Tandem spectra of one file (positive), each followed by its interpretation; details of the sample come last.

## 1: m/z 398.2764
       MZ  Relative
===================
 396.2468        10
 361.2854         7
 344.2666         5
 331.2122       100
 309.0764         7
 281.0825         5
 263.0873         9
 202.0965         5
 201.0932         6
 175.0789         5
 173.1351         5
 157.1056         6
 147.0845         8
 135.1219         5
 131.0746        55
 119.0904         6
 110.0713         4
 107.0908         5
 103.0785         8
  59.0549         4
Ion formula probably C18H40NO8+. This ion alone may not settle the call. (p = 0.82). RT 268 s.
Peak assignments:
- 331.2122 C17H31O6+ (CH9NO2 lost)
- 201.0932 C13H13O2+ (C5H27NO6 lost)

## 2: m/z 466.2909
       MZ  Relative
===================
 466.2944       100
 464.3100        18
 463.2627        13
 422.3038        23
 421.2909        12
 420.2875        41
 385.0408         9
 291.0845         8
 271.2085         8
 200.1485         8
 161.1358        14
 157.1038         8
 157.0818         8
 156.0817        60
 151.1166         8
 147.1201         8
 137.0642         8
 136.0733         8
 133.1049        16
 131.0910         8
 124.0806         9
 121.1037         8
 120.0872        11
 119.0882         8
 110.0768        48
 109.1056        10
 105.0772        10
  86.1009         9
Neutral losses: CO2 to 422.3038, CH2O2 to 420.2875. No confident formula. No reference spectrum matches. RT 268 s.

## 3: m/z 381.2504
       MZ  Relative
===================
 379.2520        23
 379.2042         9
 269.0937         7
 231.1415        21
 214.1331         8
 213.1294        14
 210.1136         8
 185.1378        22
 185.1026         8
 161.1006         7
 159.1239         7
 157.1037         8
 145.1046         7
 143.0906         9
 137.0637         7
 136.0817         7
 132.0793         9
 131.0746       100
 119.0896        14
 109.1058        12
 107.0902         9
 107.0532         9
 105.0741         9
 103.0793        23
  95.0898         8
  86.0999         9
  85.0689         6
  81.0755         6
Ion formula probably C18H37O8+. This ion alone may not settle the call. Much of the strong signal is not assigned to this ion. RT 269 s.

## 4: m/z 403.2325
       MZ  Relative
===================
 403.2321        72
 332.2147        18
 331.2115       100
Likely formula C18H36O8 ([M+Na]+, ion C18H36NaO8+). (p = 0.85). RT 270 s.
Ranked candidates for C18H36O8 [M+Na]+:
- CC(O)COC(C)COC(C)COC(C)COC(C)COCCC(=O)O, p=0.30
- CCC(C)COCCOCCOCCOCCOCCOCCC(=O)O, p=0.12
- CC(O)COC(C)COC(C)COC(C)COC(C)COC(C)C(=O)O (in silico), p=0.03
- none of these, p=0.55

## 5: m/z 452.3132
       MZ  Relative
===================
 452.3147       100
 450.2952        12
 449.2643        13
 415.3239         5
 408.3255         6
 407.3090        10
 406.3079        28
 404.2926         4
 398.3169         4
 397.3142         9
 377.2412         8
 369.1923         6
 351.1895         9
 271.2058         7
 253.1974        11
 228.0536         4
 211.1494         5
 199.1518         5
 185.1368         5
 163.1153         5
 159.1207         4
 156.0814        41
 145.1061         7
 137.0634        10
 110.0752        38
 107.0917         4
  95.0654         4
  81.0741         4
Ion formula probably C24H42N3O5+. RT 275 s.

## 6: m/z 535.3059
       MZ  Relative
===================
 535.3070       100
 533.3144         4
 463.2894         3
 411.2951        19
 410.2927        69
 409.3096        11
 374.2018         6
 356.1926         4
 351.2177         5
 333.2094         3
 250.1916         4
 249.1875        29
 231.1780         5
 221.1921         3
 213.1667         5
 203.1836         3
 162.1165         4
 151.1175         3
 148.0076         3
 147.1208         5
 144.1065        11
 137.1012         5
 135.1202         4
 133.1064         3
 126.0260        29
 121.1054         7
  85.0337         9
Ion formula probably C25H47N2O8S+. (p = 0.64). RT 280 s.
Ranked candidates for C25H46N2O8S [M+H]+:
- C[N+](C)(C)CC(CC(=O)[O-])OC(=O)CCCCCCCC=CCCCCCC(=O)NCCS(=O)(=O)O (in silico), p=0.22
- none of these, p=0.78
Peak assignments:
- 535.3070 C25H47N2O8S+ (precursor)
- 463.2894 C22H43N2O6S+ (C3H4O2 lost)
- 410.2927 C23H40NO5+ (C2H7NO3S lost)
- 374.2018 C18H32NO5S+ (C7H15NO3 lost)
- 356.1926 C18H30NO4S+ (C7H17NO4 lost)
- 351.2177 C20H31O5+ (C5H16N2O3S lost)
- 333.2094 C17H33O4S+
- 249.1875 C16H25O2+
- 231.1780 C13H27OS+
- 221.1921 C15H25O+
- 203.1836 C12H27S+
- 148.0076 C4H6NO3S+
- 147.1208 C8H19S+
- 133.1064 C7H17S+
- 126.0260 C5H6N2S+•

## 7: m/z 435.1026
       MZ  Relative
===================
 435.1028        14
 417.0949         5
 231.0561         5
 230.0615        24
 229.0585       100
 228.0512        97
Formula candidates: C15H23N4O7S2+ (82% of fragment height). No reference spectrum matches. RT 281 s.

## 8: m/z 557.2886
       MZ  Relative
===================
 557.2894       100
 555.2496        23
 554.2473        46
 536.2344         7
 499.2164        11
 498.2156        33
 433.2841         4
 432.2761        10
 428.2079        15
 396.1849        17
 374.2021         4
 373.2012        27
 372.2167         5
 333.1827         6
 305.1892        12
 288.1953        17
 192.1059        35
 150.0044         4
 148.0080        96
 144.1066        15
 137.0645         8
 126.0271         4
Likely formula C25H46N2O8S ([M+Na]+, ion C25H46N2NaO8S+). This ion alone may not settle the call. (p = 0.72). RT 281 s.
Peak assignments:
- 557.2894 C25H46N2NaO8S+ (precursor)
- 498.2156 C22H37NNaO8S+ (C3H9N lost)
- 433.2841 C22H41O8+ (C3H5N2NaS lost)
- 396.1849 C18H31NNaO5S+ (C7H15NO3 lost)
- 288.1953 C16H27NNaO2+
- 192.1059 C8H18NO2S+
- 150.0044 C3H4NO6+
- 148.0080 C4H6NO3S+
- 137.0645 C5H13O2S+

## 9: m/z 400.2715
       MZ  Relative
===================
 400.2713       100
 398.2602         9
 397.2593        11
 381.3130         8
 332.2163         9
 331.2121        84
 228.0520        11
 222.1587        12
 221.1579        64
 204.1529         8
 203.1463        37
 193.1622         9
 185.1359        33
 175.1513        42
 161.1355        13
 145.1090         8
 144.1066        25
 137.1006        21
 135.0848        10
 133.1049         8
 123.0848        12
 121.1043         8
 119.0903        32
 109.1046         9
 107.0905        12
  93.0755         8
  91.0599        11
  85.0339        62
Ion formula C21H38NO6+; adduct and structure open. Much of the strong signal is not assigned to this ion. RT 283 s.

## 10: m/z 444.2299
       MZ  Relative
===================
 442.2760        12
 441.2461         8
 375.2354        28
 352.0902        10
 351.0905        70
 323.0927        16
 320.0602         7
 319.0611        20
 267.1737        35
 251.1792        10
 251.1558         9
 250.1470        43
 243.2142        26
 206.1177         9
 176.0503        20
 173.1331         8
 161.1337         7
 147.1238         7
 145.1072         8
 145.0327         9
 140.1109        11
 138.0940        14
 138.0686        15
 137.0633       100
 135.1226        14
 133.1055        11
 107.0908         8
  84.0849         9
No confident formula. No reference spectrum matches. RT 284 s.

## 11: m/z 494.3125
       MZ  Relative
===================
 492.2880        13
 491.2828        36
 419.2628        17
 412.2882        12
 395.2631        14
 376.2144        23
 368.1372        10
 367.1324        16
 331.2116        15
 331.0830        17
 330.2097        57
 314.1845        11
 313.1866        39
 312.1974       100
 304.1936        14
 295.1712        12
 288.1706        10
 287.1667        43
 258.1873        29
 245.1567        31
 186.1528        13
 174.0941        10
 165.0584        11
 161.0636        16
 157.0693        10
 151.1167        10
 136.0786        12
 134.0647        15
Ion formula probably C27H44NO7+. The call may need more than this one scan. (p = 0.69). RT 287 s.
Peak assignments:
- 412.2882 C26H38NO3+ (CH6O4 lost)
- 395.2631 C26H35O3+ (CH9NO4 lost)
- 376.2144 C21H30NO5+ (C6H14O2 lost)
- 330.2097 C20H28NO3+ (C7H16O4 lost)
- 312.1974 C17H28O5+•
- 304.1936 C18H26NO3+ (C9H18O4 lost)
- 287.1667 C18H23O3+
- 258.1873 C17H24NO+
- 245.1567 C16H21O2+
- 165.0584 C12H7N+•

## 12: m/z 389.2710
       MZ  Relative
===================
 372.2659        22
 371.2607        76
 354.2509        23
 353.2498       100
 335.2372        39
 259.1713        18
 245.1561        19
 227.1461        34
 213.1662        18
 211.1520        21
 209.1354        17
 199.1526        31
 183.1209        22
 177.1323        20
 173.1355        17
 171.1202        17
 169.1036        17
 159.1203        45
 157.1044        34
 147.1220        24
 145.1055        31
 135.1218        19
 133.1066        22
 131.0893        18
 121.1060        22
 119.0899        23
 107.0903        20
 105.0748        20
Ion formula C24H37O4+; adduct and structure open. This scan alone may not settle the call. Much of the strong signal is not assigned to this ion. RT 287 s.

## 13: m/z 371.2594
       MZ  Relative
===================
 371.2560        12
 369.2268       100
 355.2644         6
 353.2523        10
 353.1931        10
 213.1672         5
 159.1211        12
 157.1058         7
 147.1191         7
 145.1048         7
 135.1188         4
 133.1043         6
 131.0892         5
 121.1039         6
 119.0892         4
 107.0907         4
Ion formula C24H35O3+; adduct and structure open. This scan alone may not settle the call. Much of the strong signal is not assigned to this ion. RT 287 s.

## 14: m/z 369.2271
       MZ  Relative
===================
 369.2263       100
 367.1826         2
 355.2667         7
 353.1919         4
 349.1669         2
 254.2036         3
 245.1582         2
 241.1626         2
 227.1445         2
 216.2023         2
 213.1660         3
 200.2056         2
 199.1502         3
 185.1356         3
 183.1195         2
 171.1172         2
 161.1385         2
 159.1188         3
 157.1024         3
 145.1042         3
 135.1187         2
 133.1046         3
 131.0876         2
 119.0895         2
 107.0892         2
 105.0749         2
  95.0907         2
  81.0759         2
Ion formula C18H34NaO6+; adduct and structure open. This ion alone may not settle the call. RT 288 s.

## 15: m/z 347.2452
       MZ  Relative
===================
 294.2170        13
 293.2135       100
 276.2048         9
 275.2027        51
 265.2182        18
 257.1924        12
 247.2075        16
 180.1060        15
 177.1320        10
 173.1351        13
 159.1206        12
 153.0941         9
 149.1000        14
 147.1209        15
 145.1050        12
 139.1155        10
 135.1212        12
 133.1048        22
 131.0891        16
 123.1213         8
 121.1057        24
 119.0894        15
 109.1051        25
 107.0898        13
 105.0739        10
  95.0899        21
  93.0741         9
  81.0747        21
Ion formula C18H35O6+; adduct and structure open. This scan alone may not settle the call. Much of the strong signal is not assigned to this ion. RT 289 s.

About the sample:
Sample origin: Mus musculus
Instrument: impact
Study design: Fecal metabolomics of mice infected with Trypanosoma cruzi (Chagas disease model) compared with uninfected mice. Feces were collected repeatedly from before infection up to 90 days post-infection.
Infection phase: post
Method: LC-MS C18 positive ESI, maXis Impact
Health: healthy
Extract: 50% methanol
Treatment: uninfected control
Time: day 7 post-infection
Latitude and longitude as deposited: 32.84 N, 117.26 W
Material: feces
